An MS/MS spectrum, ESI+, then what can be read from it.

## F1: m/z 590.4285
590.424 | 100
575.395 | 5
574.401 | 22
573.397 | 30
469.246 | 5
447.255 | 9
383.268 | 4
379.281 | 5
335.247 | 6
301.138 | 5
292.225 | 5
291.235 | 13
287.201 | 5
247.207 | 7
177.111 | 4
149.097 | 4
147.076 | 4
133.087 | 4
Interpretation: Best ion formula, uncertain: C31H60NO9+. A better scan would help confirm this. Eluted at 8.1 min.
Peaks: 590.424 C31H60NO9+ (precursor); 573.397 C31H57O9+ (loss of NH3); 287.201 C19H27O2+; 247.207 C17H27O+; 149.097 C10H13O+
Candidates for C31H56O9 [M+NH4]+, with the chance of each: CCCCCCCCCc1ccc(OCCOCCOCCOCCOCCOCCOCCOCCO)cc1 35%; other 65%

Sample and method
Species: Tunicata
Acquired on: Bruker Maxis qTOF
Preparation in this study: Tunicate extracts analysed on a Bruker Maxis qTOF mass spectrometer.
Setting: South Africa marine collection
Material: tunicate extract
Method: Bruker Maxis qTOF
Study: South African Tunicate Collection
